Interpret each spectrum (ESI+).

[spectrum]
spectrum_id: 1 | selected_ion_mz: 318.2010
86.0977|53.9
102.0910|9.3 "C5H12NO+"
114.0919|16.8 "C6H12NO+"
116.0674|8.7
120.0795|15.8 "C8H10N+"
129.1055|10.9
132.1007|18.0 "C6H14NO2+"
143.1177|24.3 "C7H15N2O+"
159.1129|100.0 "C7H15N2O2+"
160.1169|11.2
171.1473|8.6 "C9H19N2O+"
173.0870|12.2
173.1272|44.0 "C8H17N2O2+"
187.1071|64.4 "C8H15N2O3+"
188.1097|10.9
201.1208|23.2
316.2152|44.1
318.2044|15.4 "precursor"
-> Tentative composition C14H28N3O5+. Likely class: Carboxylic acids and derivatives. Confidence 0.72. Elutes at 2.4 min.

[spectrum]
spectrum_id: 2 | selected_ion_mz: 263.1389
86.0989|17.1
100.0779|5.0
104.0521|9.2
116.0706|35.6 "C5H10NO2+"
118.0837|5.6
120.0815|81.3 "C8H10N+"
121.0795|6.8
123.1178|7.3 "C9H15+"
130.0847|4.6 "C6H12NO2+"
136.0748|4.9 "C8H10NO+"
147.1121|5.0 "C6H15N2O2+"
188.0773|5.6
193.0945|5.1
205.0954|6.2 "C11H13N2O2+ (C3H6O lost)"
217.1297|5.7
222.0907|5.3
244.1568|7.0
263.1397|100.0 "precursor"
-> C14H19N2O3+; most likely C14H18N2O3 as [M+H]+. No structure assigned. Likely class: Carboxylic acids and derivatives. Confidence 0.80. Elutes at 2.4 min.

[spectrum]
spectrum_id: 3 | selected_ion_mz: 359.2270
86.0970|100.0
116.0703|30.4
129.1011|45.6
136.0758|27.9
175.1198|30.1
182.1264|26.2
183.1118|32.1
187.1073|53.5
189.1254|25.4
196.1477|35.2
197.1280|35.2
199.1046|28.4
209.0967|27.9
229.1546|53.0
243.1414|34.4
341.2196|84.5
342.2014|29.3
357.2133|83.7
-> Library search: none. Ranked ion formulas (unconfirmed): C16H31N4O5+, score 0.61. The first would be C16H30N4O5 as [M+H]+. Assuming C16H31N4O5+: fragments: 342.2014 C16H28N3O5+, 341.2196 C16H29N4O4+, 229.1546 C11H21N2O3+, 199.1046 C4H15N4O5+, 197.1280 C10H17N2O2+, 187.1073 C8H15N2O3+, 183.1118 C9H15N2O2+, 136.0758 C8H10NO+, 129.1011 C6H13N2O+, 116.0703 C5H10NO2+, 86.0970 C5H12N+. Neutral losses: NH3 to 342.2014. Elutes at 2.3 min.

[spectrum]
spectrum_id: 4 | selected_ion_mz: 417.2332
86.0978|75.5
129.1030|31.0 "C6H13N2O+"
136.0779|22.7
147.1164|25.3 "C11H15+"
171.1084|21.5
187.1063|23.1 "C8H15N2O3+"
189.1217|29.6 "C8H17N2O3+"
201.1230|50.6 "C9H17N2O3+"
215.1380|43.1 "C10H19N2O3+"
217.1283|16.8 "C8H17N4O3+"
225.0754|21.7
229.1180|22.1 "C10H17N2O4+"
229.1529|38.5 "C11H21N2O3+"
247.1264|20.0 "C10H19N2O5+"
300.1599|24.5
415.2166|28.3
415.7327|16.6
417.2333|100.0 "precursor"
-> C18H33N4O7+; most likely C18H32N4O7 as [M+H]+. No structure assigned. This scan alone may not settle the call. Confidence 0.75. Elutes at 2.4 min.

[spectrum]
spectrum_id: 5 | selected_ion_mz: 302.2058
86.0981|49.4
101.0712|4.8 "C4H9N2O+"
116.0674|6.5
118.0845|6.6
120.0814|8.4 "C8H10N+"
132.1013|12.4 "C6H14NO2+"
136.0757|8.7 "C8H10NO+"
143.1174|67.5 "C7H15N2O+"
147.1122|4.8 "C6H15N2O2+"
157.1340|61.1 "C8H17N2O+"
158.1346|4.9
171.1112|100.0 "C8H15N2O2+"
185.1275|84.6 "C9H17N2O2+"
186.1310|14.9
231.1705|7.7 "C11H23N2O3+ (C3H5NO lost)"
272.1706|5.8
285.1451|4.9
302.2056|32.5 "precursor"
-> C14H28N3O4+; most likely C14H27N3O4 as [M+H]+. No structure assigned. Confidence 0.72. Elutes at 2.4 min.

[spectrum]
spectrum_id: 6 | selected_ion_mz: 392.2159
84.0824|39.2
86.0971|40.4 "C5H12N+"
116.0726|33.4
120.0811|47.7 "C8H10N+"
129.1024|36.0 "C6H13N2O+"
136.0753|100.0 "C8H10NO+"
147.1099|19.8
156.0753|29.1 "C6H10N3O2+"
226.1147|25.6
244.1220|25.3
244.1640|24.4 "C11H22N3O3+"
245.1107|23.0 "C10H17N2O5+"
277.1261|17.4
277.1563|22.7
279.1607|22.4
390.1834|30.8
390.2087|25.9
392.2155|60.2 "precursor"
-> C20H30N3O5+; most likely C20H29N3O5 as [M+H]+. No structure assigned. This scan alone may not settle the call. Confidence 0.73. Elutes at 2.4 min.
Possible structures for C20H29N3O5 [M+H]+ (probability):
Tyr-Pro-Ile, CCC(C)C(NC(=O)C1CCCN1C(=O)C(N)Cc1ccc(O)cc1)C(=O)O (6%)
Tyr-Pro-Leu, CC(C)CC(NC(=O)C1CCCN1C(=O)C(N)Cc1ccc(O)cc1)C(=O)O (5%)
not listed (89%)

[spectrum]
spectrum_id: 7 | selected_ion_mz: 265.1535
86.1001|6.6
87.1035|2.3
103.0557|2.5
105.0495|2.7
110.0710|2.4
118.0887|3.6
120.0508|2.1
120.0808|100.0 "C8H10N+"
121.0840|8.1
122.0880|3.7
129.1022|2.1
147.1136|2.1
175.1178|2.0
249.1334|2.0
258.1632|3.1
265.1555|26.4 "precursor"
-> [M+H]+ of C14H20N2O3; probably Phenylalanylvaline, CC(C)C(NC(=O)C(N)Cc1ccccc1)C(=O)O or a near isomer. Likely class: Carboxylic acids and derivatives. This scan alone may not settle the call. Confidence 0.75. Elutes at 2.3 min.
Possible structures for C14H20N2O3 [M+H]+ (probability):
Phenylalanylvaline, CC(C)C(NC(=O)C(N)Cc1ccccc1)C(=O)O (75%)
not listed (25%)

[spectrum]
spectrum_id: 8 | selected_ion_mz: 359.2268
86.0986|100.0
118.0877|32.6
129.1022|27.9 "C6H13N2O+"
132.1017|55.3 "C6H14NO2+"
183.1113|33.1 "C9H15N2O2+"
189.1236|42.8 "C8H17N2O3+"
197.1319|43.0
199.1083|40.7 "C9H15N2O3+"
200.1370|45.4
214.1192|33.1
215.1384|37.8 "C10H19N2O3+"
227.1024|46.3 "C10H15N2O4+"
229.1542|27.7 "C11H21N2O3+"
243.1360|43.7
341.2191|43.5 "C16H29N4O4+ (H2O lost)"
342.2052|56.5
357.1722|28.4
357.2192|73.1
-> C16H31N4O5+; most likely C16H30N4O5 as [M+H]+. No structure assigned. This scan alone may not settle the call. Confidence 0.91. Elutes at 2.4 min.

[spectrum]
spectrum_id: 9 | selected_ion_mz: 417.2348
86.0984|83.1
136.0772|32.5
141.1000|20.5
175.1065|19.7 "C7H15N2O3+"
187.0695|21.3 "C7H11N2O4+"
187.1089|18.7
189.1245|26.2
207.1057|19.7
214.1181|35.3 "C9H16N3O3+"
215.1370|40.0 "C10H19N2O3+"
225.0735|29.3
229.1170|66.5 "C10H17N2O4+"
229.1547|45.2 "C11H21N2O3+"
242.1499|21.0 "C11H20N3O3+"
254.1535|26.2 "C17H20NO+"
328.1854|19.5 "C15H26N3O5+ (C3H7NO2 lost)"
415.2289|50.4
417.2332|100.0
-> C18H33N4O7+; most likely C18H32N4O7 as [M+H]+. No structure assigned. This scan alone may not settle the call. Confidence 0.75. Elutes at 2.4 min.

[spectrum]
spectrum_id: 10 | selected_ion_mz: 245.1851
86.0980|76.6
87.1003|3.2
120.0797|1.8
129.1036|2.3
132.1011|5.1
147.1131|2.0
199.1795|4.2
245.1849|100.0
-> The ion is C12H25N2O3+. This scan alone may not settle the call. Elutes at 2.4 min.

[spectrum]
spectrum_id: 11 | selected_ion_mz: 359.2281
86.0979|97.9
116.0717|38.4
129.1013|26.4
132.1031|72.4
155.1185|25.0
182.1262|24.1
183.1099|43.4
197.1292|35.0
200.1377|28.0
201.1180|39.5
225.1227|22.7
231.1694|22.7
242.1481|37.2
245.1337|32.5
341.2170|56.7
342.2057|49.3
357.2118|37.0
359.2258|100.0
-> The ion is C16H31N4O5+. Elutes at 2.4 min.

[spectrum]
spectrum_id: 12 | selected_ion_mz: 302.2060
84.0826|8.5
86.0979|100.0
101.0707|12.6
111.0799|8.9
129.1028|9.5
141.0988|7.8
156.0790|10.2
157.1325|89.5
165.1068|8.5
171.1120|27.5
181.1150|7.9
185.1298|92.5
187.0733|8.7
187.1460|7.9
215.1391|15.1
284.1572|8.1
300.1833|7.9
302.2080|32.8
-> The ion is C14H28N3O4+. This scan alone may not settle the call. Elutes at 2.4 min.

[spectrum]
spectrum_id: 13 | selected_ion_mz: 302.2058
84.0823|13.9
86.0977|85.7
116.8842|11.4
129.1062|11.4
130.0860|15.0 "C6H12NO2+"
143.1166|14.8 "C7H15N2O+"
147.1136|23.9 "C6H15N2O2+"
157.1344|91.3 "C8H17N2O+"
175.1170|17.9
185.1012|9.9
185.1294|100.0 "C9H17N2O2+"
186.1268|10.5 "C13H16N+"
215.1135|9.8
227.1796|13.6
243.1180|13.4
244.1649|13.0 "C11H22N3O3+ (C3H6O lost)"
272.1510|20.3
284.1655|9.4
-> C14H28N3O4+; most likely C14H27N3O4 as [M+H]+. No structure assigned. This scan alone may not settle the call. Confidence 0.91. Elutes at 2.4 min.

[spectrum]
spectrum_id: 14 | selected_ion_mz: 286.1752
86.0979|41.0
116.0713|100.0 "C5H10NO2+"
118.0815|10.9
129.1034|14.6
130.0880|18.9
143.1184|94.7 "C7H15N2O+"
153.0877|8.0 "C4H13N2O4+"
157.1032|8.0
171.1131|50.1 "C8H15N2O2+"
175.0690|9.3
187.1446|8.2 "C9H19N2O2+ (C4H5NO2 lost)"
205.1415|8.0
211.1069|7.7 "C10H15N2O3+ (C3H9NO lost)"
233.1177|11.5
249.1133|9.6
251.1234|7.9
270.1821|14.9
272.1171|7.9
-> C13H24N3O4+; most likely C13H23N3O4 as [M+H]+. No structure assigned. Likely class: Carboxylic acids and derivatives. Confidence 0.86. Elutes at 2.4 min.
Possible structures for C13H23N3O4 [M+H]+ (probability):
Gly-Leu-Pro, CC(C)CC(NC(=O)CN)C(=O)N1CCCC1C(=O)O (14%)
CC(C)CC(N)C(=O)NCC(=O)N1CCCC1C(=O)O (12%)
Gly-Ile-Pro, CCC(C)C(NC(=O)CN)C(=O)N1CCCC1C(=O)O (11%)
Ala-Val-Pro, CC(N)C(=O)NC(C(=O)N1CCCC1C(=O)O)C(C)C (11%)
Ile-Gly-Pro, CCC(C)C(N)C(=O)NCC(=O)N1CCCC1C(=O)O (8%)
not listed (44%)

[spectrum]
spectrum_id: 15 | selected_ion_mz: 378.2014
86.0964|7.9 "C5H12N+"
110.0716|10.8 "C5H8N3+"
116.0705|36.7 "C5H10NO2+"
120.0811|10.0 "C8H10N+"
129.1016|7.0 "C6H13N2O+"
136.0755|100.0 "C8H10NO+"
150.0586|7.9
182.0902|6.5
215.1394|6.3 "C10H19N2O3+"
217.1337|7.2 "C13H17N2O+"
218.1184|8.1 "C13H16NO2+"
230.1098|6.9
246.1100|17.3 "C14H16NO3+"
263.1378|55.1 "C14H19N2O3+"
279.1308|35.6
280.1394|6.2
376.1543|7.0
378.2022|79.6 "precursor"
-> [M+H]+ of C19H27N3O5; a weak lead is Tyr-Val-Pro, CC(C)C(NC(=O)C(N)Cc1ccc(O)cc1)C(=O)N1CCCC1C(=O)O or something close to it. Likely class: Carboxylic acids and derivatives. Confidence 0.51. Elutes at 2.3 min.
Possible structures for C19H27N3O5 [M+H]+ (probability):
Tyr-Val-Pro, CC(C)C(NC(=O)C(N)Cc1ccc(O)cc1)C(=O)N1CCCC1C(=O)O (11%)
Val-Tyr-Pro, CC(C)C(N)C(=O)NC(Cc1ccc(O)cc1)C(=O)N1CCCC1C(=O)O (8%)
not listed (81%)

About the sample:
Sample origin: Mus musculus
Instrument: maXis
Study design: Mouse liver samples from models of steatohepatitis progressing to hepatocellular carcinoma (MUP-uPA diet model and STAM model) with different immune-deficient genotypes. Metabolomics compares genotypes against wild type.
Preparation in this study: Extracts of mouse samples analysed by LC-MS on a maXis qTOF; extraction solvent blanks included.
Model: STAM
Genotype: Pigr knockout
Title: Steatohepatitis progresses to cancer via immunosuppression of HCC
Keywords: HCC, NAFLD, NASH
